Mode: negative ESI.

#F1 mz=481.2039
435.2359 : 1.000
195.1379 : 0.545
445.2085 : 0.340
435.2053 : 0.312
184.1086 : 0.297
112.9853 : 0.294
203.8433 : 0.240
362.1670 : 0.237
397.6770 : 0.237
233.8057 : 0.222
Tentative composition C19H36F3O8S-. Another ion of the same compound would help confirm this. Estimated probability 0.55. Observed at 103 s. CE 35.
Peaks:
- 435.2053 C18H34F3O6S- (CH2O2 lost)
- 445.2085 C19H35F2O7S- (HFO lost)

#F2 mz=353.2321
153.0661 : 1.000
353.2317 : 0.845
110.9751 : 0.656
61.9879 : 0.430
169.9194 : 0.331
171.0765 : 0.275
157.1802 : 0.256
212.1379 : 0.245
The ion is C20H33O5-. A better scan would help confirm this. Some main peaks are unassigned, so the spectrum may be mixed. The spectrum may be mixed. Observed at 101 s. CE 35.

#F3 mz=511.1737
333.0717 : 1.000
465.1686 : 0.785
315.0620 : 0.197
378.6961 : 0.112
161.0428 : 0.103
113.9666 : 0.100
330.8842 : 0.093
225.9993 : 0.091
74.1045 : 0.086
Precursor loses CH2O2 to 465.1686. Tentative formulas, best first: C23H31N2O9S- (score 0.20, explains 78%). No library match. Observed at 89 s. CE 35.

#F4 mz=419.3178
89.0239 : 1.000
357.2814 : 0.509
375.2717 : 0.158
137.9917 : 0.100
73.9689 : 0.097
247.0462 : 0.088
Tentative formulas, best first: C26H43O4- (score 0.60, explains 56%). Top candidate: [M-H]- of C26H44O4. Assuming C26H43O4-: fragment formulas: 357.2814 C24H37O2-, 89.0239 C3H5O3-. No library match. Observed at 90 s. CE 35.

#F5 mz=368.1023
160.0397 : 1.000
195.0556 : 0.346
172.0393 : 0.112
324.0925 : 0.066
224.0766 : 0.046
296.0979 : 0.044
Tentative formulas, best first: C20H19NO4P- (score 0.10, explains 89%). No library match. Observed at 93 s. CE 35.

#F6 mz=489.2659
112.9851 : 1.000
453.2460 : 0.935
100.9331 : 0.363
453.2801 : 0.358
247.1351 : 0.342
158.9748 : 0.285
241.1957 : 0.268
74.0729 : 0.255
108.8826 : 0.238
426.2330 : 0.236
Precursor loses 2 H2O to 453.2460. Formula: undetermined. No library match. Observed at 102 s. CE 35.

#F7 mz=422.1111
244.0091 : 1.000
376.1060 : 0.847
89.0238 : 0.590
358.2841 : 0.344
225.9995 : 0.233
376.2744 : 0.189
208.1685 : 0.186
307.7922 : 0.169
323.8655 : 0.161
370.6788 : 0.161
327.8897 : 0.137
Precursor loses CH2O2 to 376.1060. Tentative formulas, best first: C16H24NO10S- (score 0.50, explains 58%); C19H20NO10- (score 0.37, explains 51%). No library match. The spectrum may be mixed. Observed at 89 s. CE 35.

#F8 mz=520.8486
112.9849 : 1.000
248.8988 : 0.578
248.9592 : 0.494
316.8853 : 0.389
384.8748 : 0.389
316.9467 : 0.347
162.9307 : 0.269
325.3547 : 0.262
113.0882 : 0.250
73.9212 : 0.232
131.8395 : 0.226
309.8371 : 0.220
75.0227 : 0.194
Likely inorganic or metal-containing ion. Estimated probability 0.80. The spectrum may be mixed. Observed at 88 s. CE 35.

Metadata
Sample origin: Homo sapiens
MS platform: Obitrap ID-X Tribrid
Study design: Human tibial bone from four body donors was sampled fresh and again after skeletonisation outdoors at several post-mortem intervals. Metabolomics and lipidomics were run to find markers that separate fresh from decomposed bone and estimate the post-mortem interval.
Sample: material: tibial bone; time: 790 days post-mortem; method: HILIC, negative ESI, metabolomics; clinical group: deceased body donor; decomposition stage: Skeletonised
Dataset: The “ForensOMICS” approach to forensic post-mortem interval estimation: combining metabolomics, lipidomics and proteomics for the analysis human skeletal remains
